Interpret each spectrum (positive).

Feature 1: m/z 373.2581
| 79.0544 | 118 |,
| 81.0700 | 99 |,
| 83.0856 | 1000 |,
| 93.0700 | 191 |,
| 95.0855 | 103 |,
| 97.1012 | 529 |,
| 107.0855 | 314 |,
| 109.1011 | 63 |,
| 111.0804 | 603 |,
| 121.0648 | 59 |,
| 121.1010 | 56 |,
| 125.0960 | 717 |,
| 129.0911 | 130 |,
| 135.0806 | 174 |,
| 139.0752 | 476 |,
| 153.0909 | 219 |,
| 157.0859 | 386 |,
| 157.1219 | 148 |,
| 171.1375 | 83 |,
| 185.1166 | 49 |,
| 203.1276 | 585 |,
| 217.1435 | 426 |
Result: C20H37O6+; most likely C20H36O6 as [M+H]+. No structure assigned. Class: Fatty Acyls. Estimated probability 0.82. It comes off at 396 s.
Fragment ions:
  79.0544 = C6H7+
  81.0700 = C6H9+
  83.0856 = C6H11+
  93.0700 = C7H9+
  95.0855 = C7H11+
  97.1012 = C7H13+
  107.0855 = C8H11+
  109.1011 = C8H13+
  111.0804 = C7H11O+
  121.0648 = C8H9O+
  129.0911 = C7H13O2+
  139.0752 = C8H11O2+
  153.0909 = C9H13O2+
  157.0859 = C8H13O3+
  157.1219 = C9H17O2+
  171.1375 = C10H19O2+
  185.1166 = C10H17O3+ (C10H20O3 lost)
  203.1276 = C10H19O4+ (C10H18O2 lost)
  217.1435 = C11H21O4+ (C9H16O2 lost)

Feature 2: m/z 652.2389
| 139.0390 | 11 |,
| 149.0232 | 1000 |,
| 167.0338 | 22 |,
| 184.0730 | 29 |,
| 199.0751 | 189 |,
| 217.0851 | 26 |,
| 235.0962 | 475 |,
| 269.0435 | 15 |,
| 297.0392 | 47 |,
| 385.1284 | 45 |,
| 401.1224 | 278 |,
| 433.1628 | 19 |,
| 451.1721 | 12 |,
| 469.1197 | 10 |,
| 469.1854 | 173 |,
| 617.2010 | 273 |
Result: C34H38NO12+; most likely C34H34O12 as [M+NH4]+. No structure assigned. Estimated probability 0.86. It comes off at 362 s.
Fragment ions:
  149.0232 = C8H5O3+
  199.0751 = C13H11O2+
  235.0962 = C13H15O4+
  297.0392 = C16H9O6+
  385.1284 = C21H21O7+
  401.1224 = C21H21O8+
  469.1854 = C26H29O8+ (C8H9NO4 lost)
  617.2010 = C34H33O11+ (H2O + NH3 lost)

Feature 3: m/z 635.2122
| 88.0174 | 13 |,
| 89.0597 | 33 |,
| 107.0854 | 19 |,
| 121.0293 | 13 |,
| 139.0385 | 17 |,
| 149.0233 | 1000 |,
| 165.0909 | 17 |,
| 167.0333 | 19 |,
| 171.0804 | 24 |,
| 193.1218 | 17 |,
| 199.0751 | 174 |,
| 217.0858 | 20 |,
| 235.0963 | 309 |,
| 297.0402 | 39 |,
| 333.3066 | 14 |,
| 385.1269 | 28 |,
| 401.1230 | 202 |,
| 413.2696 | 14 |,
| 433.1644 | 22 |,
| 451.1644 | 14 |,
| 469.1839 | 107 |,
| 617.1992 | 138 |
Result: Ion formula probably C34H35O12+. Estimated probability 0.60. It comes off at 362 s.
Fragment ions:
  149.0233 = C8H5O3+
  199.0751 = C13H11O2+
  235.0963 = C13H15O4+
  401.1230 = C21H21O8+
  469.1839 = C26H29O8+ (C8H6O4 lost)
  617.1992 = C34H33O11+ (H2O lost)

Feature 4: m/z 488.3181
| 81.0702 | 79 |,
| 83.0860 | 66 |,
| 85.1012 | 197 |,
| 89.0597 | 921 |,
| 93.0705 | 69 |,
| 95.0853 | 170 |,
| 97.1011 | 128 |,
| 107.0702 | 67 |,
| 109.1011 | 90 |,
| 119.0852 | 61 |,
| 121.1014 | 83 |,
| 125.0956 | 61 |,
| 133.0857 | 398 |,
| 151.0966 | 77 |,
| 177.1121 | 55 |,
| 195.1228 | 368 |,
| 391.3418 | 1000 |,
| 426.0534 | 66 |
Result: Ranked ion formulas (unconfirmed): C23H47NNaO8+ 0.09. By mass alone: 133.0857 C6H13O3+, 119.0852 C9H11+, 109.1011 C8H13+, 107.0702 C4H11O3+, 97.1011 C7H13+, 95.0853 C7H11+, 93.0705 C7H9+, 89.0597 C4H9O2+, 85.1012 C6H13+, 83.0860 C6H11+, 81.0702 C6H9+. It comes off at 409 s.

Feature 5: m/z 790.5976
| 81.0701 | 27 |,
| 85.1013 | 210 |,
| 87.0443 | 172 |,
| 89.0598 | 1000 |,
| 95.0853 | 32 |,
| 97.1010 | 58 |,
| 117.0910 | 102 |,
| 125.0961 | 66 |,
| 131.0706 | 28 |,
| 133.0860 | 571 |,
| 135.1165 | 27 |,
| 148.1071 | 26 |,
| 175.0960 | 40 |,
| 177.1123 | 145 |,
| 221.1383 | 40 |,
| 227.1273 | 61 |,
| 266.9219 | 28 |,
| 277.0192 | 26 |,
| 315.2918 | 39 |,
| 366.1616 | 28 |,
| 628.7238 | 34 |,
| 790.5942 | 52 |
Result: By mass alone: 133.0860 C6H13O3+, 117.0910 C6H13O2+, 97.1010 C7H13+, 89.0598 C4H9O2+, 87.0443 C4H7O2+, 85.1013 C6H13+. It comes off at 387 s.

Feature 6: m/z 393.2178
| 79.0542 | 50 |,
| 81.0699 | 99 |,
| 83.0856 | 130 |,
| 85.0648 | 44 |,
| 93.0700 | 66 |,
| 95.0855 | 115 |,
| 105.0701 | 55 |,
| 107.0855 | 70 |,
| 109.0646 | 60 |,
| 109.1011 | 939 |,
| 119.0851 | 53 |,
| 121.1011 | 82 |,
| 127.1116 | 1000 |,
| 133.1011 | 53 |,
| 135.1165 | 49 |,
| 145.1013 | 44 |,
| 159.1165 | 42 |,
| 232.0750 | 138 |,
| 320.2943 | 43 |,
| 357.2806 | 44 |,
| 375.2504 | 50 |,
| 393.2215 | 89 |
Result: C24H29N2O3+; most likely C24H25NO3 as [M+NH4]+. No structure assigned. Estimated probability 0.74. It comes off at 360 s.
Fragment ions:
  79.0542 = C6H7+
  81.0699 = C6H9+
  83.0856 = C6H11+
  85.0648 = C5H9O+
  93.0700 = C7H9+
  95.0855 = C7H11+
  105.0701 = C8H9+
  107.0855 = C8H11+
  109.0646 = C7H9O+
  109.1011 = C8H13+
  119.0851 = C9H11+
  127.1116 = C8H15O+
  133.1011 = C10H13+
  135.1165 = C10H15+
  145.1013 = C11H13+
  159.1165 = C12H15+
  232.0750 = C16H10NO+ (C8H19NO2 lost)
  393.2215 = C24H29N2O3+ precursor

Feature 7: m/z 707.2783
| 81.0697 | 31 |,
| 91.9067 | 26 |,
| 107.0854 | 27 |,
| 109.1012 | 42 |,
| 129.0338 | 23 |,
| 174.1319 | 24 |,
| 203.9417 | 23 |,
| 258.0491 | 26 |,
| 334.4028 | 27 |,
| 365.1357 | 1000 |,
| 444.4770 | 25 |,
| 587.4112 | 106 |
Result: Ion formula probably C40H44NaO10+. A better scan would help confirm this. Estimated probability 0.80. It comes off at 369 s.
Fragment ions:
  109.1012 = C8H13+
  365.1357 = C20H22NaO5+

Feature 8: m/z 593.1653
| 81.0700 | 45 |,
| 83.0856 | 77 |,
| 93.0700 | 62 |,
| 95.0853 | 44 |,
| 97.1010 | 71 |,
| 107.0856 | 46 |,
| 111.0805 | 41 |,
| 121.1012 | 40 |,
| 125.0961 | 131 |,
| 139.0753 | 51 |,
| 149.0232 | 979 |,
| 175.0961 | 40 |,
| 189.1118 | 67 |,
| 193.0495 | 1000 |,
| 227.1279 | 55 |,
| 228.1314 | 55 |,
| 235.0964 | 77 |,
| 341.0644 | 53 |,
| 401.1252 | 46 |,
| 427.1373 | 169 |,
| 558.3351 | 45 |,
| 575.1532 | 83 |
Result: C31H29O12+; most likely C31H28O12 as [M+H]+. No structure assigned. Estimated probability 0.72. It comes off at 332 s.
Fragment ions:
  81.0700 = C6H9+
  83.0856 = C6H11+
  93.0700 = C7H9+
  95.0853 = C7H11+
  97.1010 = C7H13+
  107.0856 = C8H11+
  111.0805 = C7H11O+
  139.0753 = C8H11O2+
  149.0232 = C8H5O3+
  189.1118 = C9H17O4+
  193.0495 = C10H9O4+
  227.1279 = C12H19O4+
  235.0964 = C13H15O4+
  341.0644 = C18H13O7+
  427.1373 = C23H23O8+ (C8H6O4 lost)
  575.1532 = C31H27O11+ (H2O lost)

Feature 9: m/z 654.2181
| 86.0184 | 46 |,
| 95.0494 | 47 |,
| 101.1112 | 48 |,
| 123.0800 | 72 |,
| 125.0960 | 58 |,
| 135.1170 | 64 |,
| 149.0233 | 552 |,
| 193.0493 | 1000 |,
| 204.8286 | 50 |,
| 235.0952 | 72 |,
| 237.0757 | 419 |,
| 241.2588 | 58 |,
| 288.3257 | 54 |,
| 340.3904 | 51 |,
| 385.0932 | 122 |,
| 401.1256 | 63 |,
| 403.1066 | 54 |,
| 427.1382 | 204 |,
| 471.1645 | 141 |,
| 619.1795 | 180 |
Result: Ranked ion formulas (unconfirmed): C33H36NO13+ 0.49. Mass differences fit H2O + NH3 to 619.1795. By mass alone: 135.1170 C10H15+. It comes off at 334 s.

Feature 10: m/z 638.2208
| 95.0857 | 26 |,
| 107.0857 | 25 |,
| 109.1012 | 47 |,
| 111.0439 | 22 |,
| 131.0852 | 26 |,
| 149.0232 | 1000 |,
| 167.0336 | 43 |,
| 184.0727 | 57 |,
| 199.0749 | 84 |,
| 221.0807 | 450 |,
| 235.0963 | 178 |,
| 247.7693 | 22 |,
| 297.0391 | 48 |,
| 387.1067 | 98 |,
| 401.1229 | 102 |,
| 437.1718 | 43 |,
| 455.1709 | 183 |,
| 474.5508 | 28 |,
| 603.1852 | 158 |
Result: Ranked ion formulas (unconfirmed): C26H41NO15P+ 0.35; C31H37NNaO12+ 0.10. Mass differences fit H2O + NH3 to 603.1852. It comes off at 352 s.

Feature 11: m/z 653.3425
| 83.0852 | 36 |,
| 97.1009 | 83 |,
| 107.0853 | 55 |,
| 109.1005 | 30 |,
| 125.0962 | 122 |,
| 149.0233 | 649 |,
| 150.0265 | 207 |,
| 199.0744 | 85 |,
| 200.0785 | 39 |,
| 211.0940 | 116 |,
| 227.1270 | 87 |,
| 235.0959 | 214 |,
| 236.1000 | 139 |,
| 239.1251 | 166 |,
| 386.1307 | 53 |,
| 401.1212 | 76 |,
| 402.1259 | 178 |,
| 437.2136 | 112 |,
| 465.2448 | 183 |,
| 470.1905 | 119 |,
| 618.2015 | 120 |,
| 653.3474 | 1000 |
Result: By mass alone: 107.0853 C8H11+, 97.1009 C7H13+, 83.0852 C6H11+. It comes off at 360 s.

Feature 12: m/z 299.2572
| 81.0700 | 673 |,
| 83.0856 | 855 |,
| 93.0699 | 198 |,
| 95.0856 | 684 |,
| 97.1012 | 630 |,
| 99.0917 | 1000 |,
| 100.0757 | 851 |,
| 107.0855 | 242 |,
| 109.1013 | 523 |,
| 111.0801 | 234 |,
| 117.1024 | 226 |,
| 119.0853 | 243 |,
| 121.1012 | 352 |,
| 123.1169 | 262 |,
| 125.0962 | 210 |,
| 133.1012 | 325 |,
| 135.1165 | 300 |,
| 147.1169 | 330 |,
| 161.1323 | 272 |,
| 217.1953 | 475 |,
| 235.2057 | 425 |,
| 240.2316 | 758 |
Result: C18H35O3+; most likely C18H34O3 as [M+H]+. No structure assigned. Estimated probability 0.75. It comes off at 327 s.
Fragment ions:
  81.0700 = C6H9+
  83.0856 = C6H11+
  93.0699 = C7H9+
  95.0856 = C7H11+
  97.1012 = C7H13+
  107.0855 = C8H11+ (C10H24O3 lost)
  109.1013 = C8H13+ (C10H22O3 lost)
  111.0801 = C7H11O+ (C11H24O2 lost)
  119.0853 = C9H11+ (C9H24O3 lost)
  123.1169 = C9H15+ (C9H20O3 lost)
  133.1012 = C10H13+ (C8H22O3 lost)
  135.1165 = C10H15+ (C8H20O3 lost)
  147.1169 = C11H15+ (C7H20O3 lost)
  161.1323 = C12H17+ (C6H18O3 lost)
  217.1953 = C16H25+ (C2H10O3 lost)
  235.2057 = C16H27O+ (C2H8O2 lost)

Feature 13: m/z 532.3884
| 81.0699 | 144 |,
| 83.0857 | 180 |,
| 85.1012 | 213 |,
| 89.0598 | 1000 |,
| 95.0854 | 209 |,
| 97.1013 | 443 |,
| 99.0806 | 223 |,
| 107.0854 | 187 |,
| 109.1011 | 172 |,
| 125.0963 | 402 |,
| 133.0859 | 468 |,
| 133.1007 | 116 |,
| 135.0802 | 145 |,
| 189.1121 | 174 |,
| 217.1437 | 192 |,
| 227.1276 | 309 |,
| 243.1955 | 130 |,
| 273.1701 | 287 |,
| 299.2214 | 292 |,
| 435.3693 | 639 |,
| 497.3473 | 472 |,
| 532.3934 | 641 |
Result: By mass alone: 133.1007 C10H13+, 133.0859 C6H13O3+, 109.1011 C8H13+, 107.0854 C8H11+, 99.0806 C6H11O+, 97.1013 C7H13+, 95.0854 C7H11+, 89.0598 C4H9O2+, 85.1012 C6H13+, 83.0857 C6H11+, 81.0699 C6H9+. It comes off at 410 s.

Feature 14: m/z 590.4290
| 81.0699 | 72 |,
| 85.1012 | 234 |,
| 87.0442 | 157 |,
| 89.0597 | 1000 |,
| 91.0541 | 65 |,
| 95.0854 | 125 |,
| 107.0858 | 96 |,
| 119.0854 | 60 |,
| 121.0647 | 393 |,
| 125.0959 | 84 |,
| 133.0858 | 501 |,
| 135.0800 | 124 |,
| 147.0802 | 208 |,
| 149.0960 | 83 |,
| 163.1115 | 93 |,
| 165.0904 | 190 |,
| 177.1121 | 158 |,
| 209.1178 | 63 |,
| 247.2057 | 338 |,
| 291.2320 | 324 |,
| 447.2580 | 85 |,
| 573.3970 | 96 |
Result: [M+NH4]+ of C31H56O9; a weak lead is CCCCCCCCCc1ccc(OCCOCCOCCOCCOCCOCCOCCOCCO)cc1 or something close to it. Estimated probability 0.52. It comes off at 382 s.
Chance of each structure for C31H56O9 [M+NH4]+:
  CCCCCCCCCc1ccc(OCCOCCOCCOCCOCCOCCOCCOCCO)cc1, p=0.30
  CCCCCCC(C)(C)c1ccc(OCCOCCOCCOCCOCCOCCOCCOCCO)cc1, p=0.20
  not listed, p=0.50
Fragment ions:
  81.0699 = C6H9+
  85.1012 = C6H13+
  87.0442 = C4H7O2+
  91.0541 = C7H7+
  95.0854 = C7H11+
  107.0858 = C8H11+
  119.0854 = C9H11+
  121.0647 = C8H9O+
  147.0802 = C10H11O+
  149.0960 = C10H13O+
  163.1115 = C11H15O+
  165.0904 = C10H13O2+
  209.1178 = C12H17O3+
  247.2057 = C17H27O+
  291.2320 = C19H31O2+
  447.2580 = C22H39O9+ (C9H21N lost)
  573.3970 = C31H57O9+ (NH3 lost)

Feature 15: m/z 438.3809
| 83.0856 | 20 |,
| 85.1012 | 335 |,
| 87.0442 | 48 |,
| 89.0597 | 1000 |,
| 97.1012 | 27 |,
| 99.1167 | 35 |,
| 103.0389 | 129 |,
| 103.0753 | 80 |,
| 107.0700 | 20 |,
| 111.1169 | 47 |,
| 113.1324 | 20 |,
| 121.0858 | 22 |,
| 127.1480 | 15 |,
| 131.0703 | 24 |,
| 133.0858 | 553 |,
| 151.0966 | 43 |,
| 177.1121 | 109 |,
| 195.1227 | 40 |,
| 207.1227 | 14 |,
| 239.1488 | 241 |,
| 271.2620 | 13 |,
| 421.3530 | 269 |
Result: Ion formula probably C23H52NO6+. A better scan would help confirm this. Estimated probability 0.72. It comes off at 395 s.
Chance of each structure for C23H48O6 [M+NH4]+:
  2-[2-[2-[2-(2-tridecoxyethoxy)ethoxy]ethoxy]ethoxy]ethanol, CCCCCCCCCCCCCOCCOCCOCCOCCOCCO, p=0.21
  not listed, p=0.79
Fragment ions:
  85.1012 = C6H13+
  87.0442 = C4H7O2+
  103.0389 = C4H7O3+
  103.0753 = C5H11O2+
  111.1169 = C8H15+
  151.0966 = C6H15O4+
  195.1227 = C8H19O5+
  239.1488 = C10H23O6+ (C13H29N lost)
  421.3530 = C23H49O6+ (NH3 lost)

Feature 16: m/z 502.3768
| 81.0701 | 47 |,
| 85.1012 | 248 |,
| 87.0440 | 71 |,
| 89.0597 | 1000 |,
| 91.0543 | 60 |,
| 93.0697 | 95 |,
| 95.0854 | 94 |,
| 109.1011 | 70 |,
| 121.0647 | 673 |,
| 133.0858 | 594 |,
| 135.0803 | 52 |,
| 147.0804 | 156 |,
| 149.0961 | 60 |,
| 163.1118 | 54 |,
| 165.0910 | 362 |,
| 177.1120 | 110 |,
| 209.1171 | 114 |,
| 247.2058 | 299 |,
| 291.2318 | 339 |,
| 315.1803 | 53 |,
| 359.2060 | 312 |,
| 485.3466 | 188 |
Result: [M+NH4]+ of C27H48O7; a weak lead is CCCCCCCCCc1ccc(OCCOCCOCCOCCOCCOCCO)cc1 or something close to it. Estimated probability 0.51. It comes off at 385 s.
Chance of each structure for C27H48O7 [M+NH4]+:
  CCCCCCC(C)(C)c1ccc(OCCOCCOCCOCCOCCOCCO)cc1, p=0.21
  CCCCCCCCCc1ccc(OCCOCCOCCOCCOCCOCCO)cc1, p=0.14
  not listed, p=0.65
Fragment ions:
  81.0701 = C6H9+
  85.1012 = C6H13+
  87.0440 = C4H7O2+
  91.0543 = C7H7+
  93.0697 = C7H9+
  95.0854 = C7H11+
  109.1011 = C8H13+
  121.0647 = C8H9O+
  147.0804 = C10H11O+
  149.0961 = C10H13O+
  163.1118 = C11H15O+
  165.0910 = C10H13O2+
  209.1171 = C12H17O3+
  247.2058 = C17H27O+
  315.1803 = C16H27O6+ (C11H25NO lost)
  359.2060 = C18H31O7+ (C9H21N lost)
  485.3466 = C27H49O7+ (NH3 lost)

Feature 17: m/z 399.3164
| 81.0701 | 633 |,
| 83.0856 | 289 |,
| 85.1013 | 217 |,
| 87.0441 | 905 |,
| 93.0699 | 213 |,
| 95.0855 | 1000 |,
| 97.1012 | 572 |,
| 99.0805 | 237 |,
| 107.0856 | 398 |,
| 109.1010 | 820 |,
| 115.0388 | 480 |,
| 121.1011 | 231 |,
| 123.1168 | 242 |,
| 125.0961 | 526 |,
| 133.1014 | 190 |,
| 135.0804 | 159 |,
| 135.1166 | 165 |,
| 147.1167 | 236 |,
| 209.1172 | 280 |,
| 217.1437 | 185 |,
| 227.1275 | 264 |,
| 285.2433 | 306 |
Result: By mass alone: 147.1167 C11H15+, 135.1166 C10H15+, 133.1014 C10H13+, 123.1168 C9H15+, 115.0388 C5H7O3+, 109.1010 C8H13+, 107.0856 C8H11+, 99.0805 C6H11O+, 97.1012 C7H13+, 95.0855 C7H11+, 93.0699 C7H9+, 87.0441 C4H7O2+, 85.1013 C6H13+, 83.0856 C6H11+, 81.0701 C6H9+. It comes off at 402 s.

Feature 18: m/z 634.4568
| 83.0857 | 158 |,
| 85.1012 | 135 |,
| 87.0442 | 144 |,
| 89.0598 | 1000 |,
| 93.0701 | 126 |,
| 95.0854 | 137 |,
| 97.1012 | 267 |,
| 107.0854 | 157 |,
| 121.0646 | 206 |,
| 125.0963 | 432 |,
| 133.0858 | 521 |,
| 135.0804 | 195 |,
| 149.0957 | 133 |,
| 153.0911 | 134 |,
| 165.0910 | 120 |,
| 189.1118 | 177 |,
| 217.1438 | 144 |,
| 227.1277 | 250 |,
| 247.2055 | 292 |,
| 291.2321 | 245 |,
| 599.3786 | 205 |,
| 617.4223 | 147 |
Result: By mass alone: 133.0858 C6H13O3+, 121.0646 C8H9O+, 107.0854 C8H11+, 97.1012 C7H13+, 95.0854 C7H11+, 93.0701 C7H9+, 89.0598 C4H9O2+, 87.0442 C4H7O2+, 85.1012 C6H13+, 83.0857 C6H11+. It comes off at 382 s.

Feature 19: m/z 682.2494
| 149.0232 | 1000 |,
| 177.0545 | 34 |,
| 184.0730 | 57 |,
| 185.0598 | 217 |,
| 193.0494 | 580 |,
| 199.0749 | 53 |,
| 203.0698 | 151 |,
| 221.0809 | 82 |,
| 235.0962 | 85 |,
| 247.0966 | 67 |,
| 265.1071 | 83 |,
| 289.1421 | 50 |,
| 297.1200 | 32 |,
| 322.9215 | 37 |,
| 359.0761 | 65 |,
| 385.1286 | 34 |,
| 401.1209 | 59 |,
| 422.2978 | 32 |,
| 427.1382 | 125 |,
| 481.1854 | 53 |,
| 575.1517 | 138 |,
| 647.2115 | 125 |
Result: Ranked ion formulas (unconfirmed): C35H40NO13+ 0.46. Mass differences fit H2O + NH3 to 647.2115. It comes off at 353 s.

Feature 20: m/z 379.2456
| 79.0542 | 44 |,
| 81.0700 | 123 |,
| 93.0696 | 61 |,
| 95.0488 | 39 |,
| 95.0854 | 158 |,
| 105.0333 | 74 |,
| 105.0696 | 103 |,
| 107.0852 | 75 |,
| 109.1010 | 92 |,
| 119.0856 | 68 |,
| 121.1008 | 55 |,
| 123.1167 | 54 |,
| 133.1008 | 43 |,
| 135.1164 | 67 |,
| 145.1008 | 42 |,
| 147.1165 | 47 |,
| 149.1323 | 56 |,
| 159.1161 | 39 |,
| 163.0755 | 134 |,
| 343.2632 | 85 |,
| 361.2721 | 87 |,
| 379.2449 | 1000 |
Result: Ion formula probably C20H36NaO5+. Another ion of the same compound would help confirm this. Estimated probability 0.88. It comes off at 361 s.
Fragment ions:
  79.0542 = C6H7+
  81.0700 = C6H9+
  93.0696 = C7H9+
  95.0488 = C6H7O+
  95.0854 = C7H11+
  105.0333 = C7H5O+
  105.0696 = C8H9+
  107.0852 = C8H11+
  109.1010 = C8H13+
  119.0856 = C9H11+
  123.1167 = C9H15+
  133.1008 = C10H13+
  135.1164 = C10H15+
  145.1008 = C11H13+
  147.1165 = C11H15+
  149.1323 = C11H17+
  159.1161 = C12H15+
  163.0755 = C10H11O2+
  379.2449 = C20H36NaO5+ precursor

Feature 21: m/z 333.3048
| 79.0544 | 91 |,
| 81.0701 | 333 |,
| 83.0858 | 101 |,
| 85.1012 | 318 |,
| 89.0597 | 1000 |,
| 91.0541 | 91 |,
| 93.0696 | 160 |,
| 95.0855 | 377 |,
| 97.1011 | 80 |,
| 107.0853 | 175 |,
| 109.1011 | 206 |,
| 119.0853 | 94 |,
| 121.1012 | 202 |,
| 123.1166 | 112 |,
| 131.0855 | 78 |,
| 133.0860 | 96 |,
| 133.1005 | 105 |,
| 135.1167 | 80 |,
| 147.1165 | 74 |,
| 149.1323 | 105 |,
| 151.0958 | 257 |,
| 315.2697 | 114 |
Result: By mass alone: 133.1005 C10H13+, 133.0860 C6H13O3+, 131.0855 C10H11+, 123.1166 C9H15+, 119.0853 C9H11+, 109.1011 C8H13+, 107.0853 C8H11+, 97.1011 C7H13+, 95.0855 C7H11+, 93.0696 C7H9+, 91.0541 C7H7+, 89.0597 C4H9O2+, 85.1012 C6H13+, 83.0858 C6H11+, 81.0701 C6H9+, 79.0544 C6H7+. It comes off at 421 s.

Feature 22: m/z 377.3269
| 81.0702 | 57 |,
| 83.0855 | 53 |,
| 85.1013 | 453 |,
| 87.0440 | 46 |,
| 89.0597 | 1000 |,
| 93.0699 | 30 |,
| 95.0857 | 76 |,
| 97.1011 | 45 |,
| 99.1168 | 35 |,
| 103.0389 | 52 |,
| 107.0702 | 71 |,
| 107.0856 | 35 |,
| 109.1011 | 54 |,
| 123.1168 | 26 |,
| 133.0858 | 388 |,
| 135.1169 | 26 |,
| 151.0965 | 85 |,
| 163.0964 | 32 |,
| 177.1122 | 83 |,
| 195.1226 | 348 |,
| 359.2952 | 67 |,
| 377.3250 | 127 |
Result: [M+H]+ of C21H44O5; a weak lead is 2-[2-[2-(2-tridecoxyethoxy)ethoxy]ethoxy]ethanol, CCCCCCCCCCCCCOCCOCCOCCOCCO or something close to it. Estimated probability 0.61. It comes off at 395 s.
Chance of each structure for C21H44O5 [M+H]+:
  2-[2-[2-(2-tridecoxyethoxy)ethoxy]ethoxy]ethanol, CCCCCCCCCCCCCOCCOCCOCCOCCO, p=0.61
  not listed, p=0.39
Fragment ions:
  81.0702 = C6H9+
  83.0855 = C6H11+
  85.1013 = C6H13+
  87.0440 = C4H7O2+
  95.0857 = C7H11+
  97.1011 = C7H13+
  103.0389 = C4H7O3+
  107.0702 = C4H11O3+
  109.1011 = C8H13+
  151.0965 = C6H15O4+
  195.1226 = C8H19O5+ (C13H26 lost)
  377.3250 = C21H45O5+ precursor

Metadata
Source given for the study: Homo sapiens
Acquired on: Q Exactive
Study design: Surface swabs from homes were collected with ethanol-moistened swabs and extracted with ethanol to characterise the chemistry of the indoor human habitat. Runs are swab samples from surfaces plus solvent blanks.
Setting: house
Extract: ethanol
Material: surface swab
Project: Homechem LCMS data
